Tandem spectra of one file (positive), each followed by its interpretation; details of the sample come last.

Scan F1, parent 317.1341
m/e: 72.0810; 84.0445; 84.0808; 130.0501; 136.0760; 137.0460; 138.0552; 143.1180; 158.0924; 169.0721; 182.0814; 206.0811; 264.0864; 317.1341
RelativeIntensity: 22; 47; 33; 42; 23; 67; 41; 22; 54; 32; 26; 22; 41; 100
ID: Ion formula probably C13H21N2O7+. This ion alone may not settle the call. (p = 0.54). RT 0.3 min.
Assigned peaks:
  317.1341: C13H21N2O7+ (precursor)
  264.0864: C13H14NO5+ (loss of 2 H2O + NH3)
  206.0811: C11H12NO3+
  182.0814: C9H12NO3+
  143.1180: C7H15N2O+
  138.0552: C7H8NO2+
  136.0760: C8H10NO+
  130.0501: C5H8NO3+
  84.0808: C5H10N+
  84.0445: C4H6NO+
  72.0810: C4H10N+

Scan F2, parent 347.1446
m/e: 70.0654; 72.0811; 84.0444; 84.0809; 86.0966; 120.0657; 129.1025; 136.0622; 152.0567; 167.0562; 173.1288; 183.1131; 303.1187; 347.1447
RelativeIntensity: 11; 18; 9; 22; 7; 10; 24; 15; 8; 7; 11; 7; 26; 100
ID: Formula candidates: C14H23N2O8+, score 0.50. If right, neutral C14H22N2O8, [M+H]+. Assuming C14H23N2O8+: peaks explained: 303.1187 C12H19N2O7+, 183.1131 C9H15N2O2+, 173.1288 C8H17N2O2+, 129.1025 C6H13N2O+, 120.0657 C4H10NO3+, 86.0966 C5H12N+, 84.0809 C5H10N+, 84.0444 C4H6NO+, 72.0811 C4H10N+, 70.0654 C4H8N+. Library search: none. RT 0.3 min.

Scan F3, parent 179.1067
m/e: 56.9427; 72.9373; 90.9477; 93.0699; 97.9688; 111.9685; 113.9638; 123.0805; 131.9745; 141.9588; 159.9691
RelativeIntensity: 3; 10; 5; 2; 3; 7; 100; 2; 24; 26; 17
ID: Ion formula probably C11H15O2+. This scan alone may not settle the call. Some main peaks are unassigned, so the spectrum may be mixed. RT 1.4 min.

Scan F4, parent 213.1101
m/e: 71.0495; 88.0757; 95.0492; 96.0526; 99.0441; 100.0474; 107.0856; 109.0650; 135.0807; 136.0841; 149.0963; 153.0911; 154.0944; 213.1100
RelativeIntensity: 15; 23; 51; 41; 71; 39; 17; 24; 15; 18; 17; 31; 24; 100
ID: Ion formula probably C9H18NaO4+. This ion alone may not settle the call. (p = 0.65). RT 2.3 min.
Assigned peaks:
  213.1100: C9H18NaO4+ (precursor)
  153.0911: C9H13O2+ (loss of H5NaO2)
  135.0807: C9H11O+ (loss of H7NaO3)
  109.0650: C7H9O+
  107.0856: C8H11+
  99.0441: C5H7O2+
  95.0492: C6H7O+
  71.0495: C4H7O+

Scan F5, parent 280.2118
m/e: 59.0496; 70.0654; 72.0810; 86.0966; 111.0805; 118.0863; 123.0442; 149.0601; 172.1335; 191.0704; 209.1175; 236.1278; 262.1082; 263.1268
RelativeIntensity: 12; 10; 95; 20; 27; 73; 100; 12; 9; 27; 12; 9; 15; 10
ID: Ion formula probably C13H30NO5+. (p = 0.59). RT 2.6 min.
Assigned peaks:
  123.0442: C7H7O2+
  118.0863: C5H12NO2+
  111.0805: C7H11O+
  86.0966: C5H12N+
  72.0810: C4H10N+
  70.0654: C4H8N+
  59.0496: C3H7O+

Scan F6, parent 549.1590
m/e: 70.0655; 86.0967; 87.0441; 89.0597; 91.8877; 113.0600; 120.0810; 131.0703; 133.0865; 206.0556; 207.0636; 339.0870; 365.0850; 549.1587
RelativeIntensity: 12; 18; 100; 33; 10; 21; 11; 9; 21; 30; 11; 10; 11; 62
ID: By mass alone: 133.0865 C6H13O3+, 131.0703 C6H11O3+, 120.0810 C8H10N+, 113.0600 C6H9O2+, 89.0597 C4H9O2+, 87.0441 C4H7O2+, 86.0967 C5H12N+, 70.0655 C4H8N+. No formula scored well. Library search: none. RT 2.7 min.

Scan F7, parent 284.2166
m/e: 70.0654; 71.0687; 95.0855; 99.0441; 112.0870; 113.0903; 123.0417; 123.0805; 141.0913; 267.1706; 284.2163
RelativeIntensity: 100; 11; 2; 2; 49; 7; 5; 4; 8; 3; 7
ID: By mass alone: 112.0870 C5H10N3+, 70.0654 C4H8N+. No formula scored well. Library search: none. RT 2.8 min.

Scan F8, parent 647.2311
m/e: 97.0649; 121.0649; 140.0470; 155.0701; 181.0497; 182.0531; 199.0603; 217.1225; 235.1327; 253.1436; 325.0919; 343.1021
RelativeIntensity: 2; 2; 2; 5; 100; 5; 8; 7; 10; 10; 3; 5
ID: Ion C30H40NaO14+, likely [M+Na]+ of C30H40O14; structure open. (p = 0.87). RT 3.2 min.
Assigned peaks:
  343.1021: C15H19O9+
  253.1436: C14H21O4+
  235.1327: C14H19O3+
  217.1225: C14H17O2+
  199.0603: C9H11O5+
  181.0497: C9H9O4+
  155.0701: C8H11O3+
Chance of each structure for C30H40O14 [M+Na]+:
  COc1cc(C(=O)OCC2OC(OC3CC4(C)COC(C)(C3)C4(O)C=CC(C)=CC(=O)O)C(O)C(O)C2O)cc(OC)c1O, p=0.40
  something else, p=0.60

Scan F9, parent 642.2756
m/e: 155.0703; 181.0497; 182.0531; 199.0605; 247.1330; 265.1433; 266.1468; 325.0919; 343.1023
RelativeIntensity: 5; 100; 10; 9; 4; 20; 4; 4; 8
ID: Tentatively COc1cc(C(=O)OCC2OC(OC3CC4(C)COC(C)(C3)C4(O)C=CC(C)=CC(=O)O)C(O)C(O)C2O)cc(OC)c1O or a related isomer (C30H40O14, [M+NH4]+). (p = 0.57). RT 3.2 min.
Assigned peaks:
  343.1023: C15H19O9+
  325.0919: C15H17O8+
  265.1433: C15H21O4+
  199.0605: C9H11O5+
  181.0497: C9H9O4+
  155.0703: C8H11O3+
Chance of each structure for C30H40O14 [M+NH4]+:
  COc1cc(C(=O)OCC2OC(OC3CC4(C)COC(C)(C3)C4(O)C=CC(C)=CC(=O)O)C(O)C(O)C2O)cc(OC)c1O, p=0.57
  something else, p=0.43

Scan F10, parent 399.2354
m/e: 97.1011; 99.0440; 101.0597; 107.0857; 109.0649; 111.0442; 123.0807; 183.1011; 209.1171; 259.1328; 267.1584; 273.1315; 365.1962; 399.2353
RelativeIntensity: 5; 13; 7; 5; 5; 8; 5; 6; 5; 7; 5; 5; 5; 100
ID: Ion formula probably C19H36NaO7+. This ion alone may not settle the call. (p = 0.72). RT 3.7 min.
Assigned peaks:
  399.2353: C19H36NaO7+ (precursor)
  273.1315: C11H22NaO6+
  209.1171: C12H17O3+
  183.1011: C10H15O3+
  123.0807: C8H11O+
  111.0442: C6H7O2+
  109.0649: C7H9O+
  107.0857: C8H11+
  101.0597: C5H9O2+
  99.0440: C5H7O2+
  97.1011: C7H13+

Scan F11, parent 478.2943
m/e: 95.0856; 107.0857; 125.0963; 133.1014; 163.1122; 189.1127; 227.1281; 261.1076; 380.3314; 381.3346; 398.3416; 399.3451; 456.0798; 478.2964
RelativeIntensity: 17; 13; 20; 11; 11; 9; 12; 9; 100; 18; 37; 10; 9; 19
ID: By mass alone: 163.1122 C11H15O+, 133.1014 C10H13+, 125.0963 C8H13O+, 107.0857 C8H11+, 95.0856 C7H11+. No formula scored well. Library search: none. RT 3.7 min.

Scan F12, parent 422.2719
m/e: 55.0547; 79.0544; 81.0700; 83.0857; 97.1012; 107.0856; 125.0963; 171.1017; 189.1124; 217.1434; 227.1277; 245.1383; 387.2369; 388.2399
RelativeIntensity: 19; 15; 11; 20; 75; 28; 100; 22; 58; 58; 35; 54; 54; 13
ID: By mass alone: 171.1017 C9H15O3+, 125.0963 C8H13O+, 107.0856 C8H11+, 97.1012 C7H13+, 83.0857 C6H11+, 81.0700 C6H9+, 79.0544 C6H7+, 55.0547 C4H7+. No formula scored well. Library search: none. RT 3.9 min.

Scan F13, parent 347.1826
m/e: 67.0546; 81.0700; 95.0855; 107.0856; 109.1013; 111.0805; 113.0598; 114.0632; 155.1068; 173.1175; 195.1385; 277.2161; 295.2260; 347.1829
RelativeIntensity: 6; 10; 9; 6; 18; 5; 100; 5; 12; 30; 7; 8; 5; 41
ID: Ion C18H28NaO5+, likely [M+Na]+ of C18H28O5; structure open. This ion alone may not settle the call. (p = 0.70). RT 4.3 min.
Assigned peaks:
  347.1829: C18H28NaO5+ (precursor)
  195.1385: C12H19O2+
  173.1175: C9H17O3+
  155.1068: C9H15O2+
  113.0598: C6H9O2+
  111.0805: C7H11O+
  109.1013: C8H13+
  107.0856: C8H11+
  95.0855: C7H11+
  81.0700: C6H9+
  67.0546: C5H7+

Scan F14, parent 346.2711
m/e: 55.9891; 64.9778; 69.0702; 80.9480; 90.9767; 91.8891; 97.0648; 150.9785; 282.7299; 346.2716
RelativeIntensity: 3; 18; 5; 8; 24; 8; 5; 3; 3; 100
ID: The ion is C20H37NNaO2+. This ion alone may not settle the call. RT 6.0 min.

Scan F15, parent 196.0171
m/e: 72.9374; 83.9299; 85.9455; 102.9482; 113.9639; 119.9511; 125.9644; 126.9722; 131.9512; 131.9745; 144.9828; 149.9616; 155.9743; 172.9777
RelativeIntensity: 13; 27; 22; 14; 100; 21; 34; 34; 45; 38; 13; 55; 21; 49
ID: Likely inorganic or metal-containing ion. (p = 0.80). RT 8.4 min.
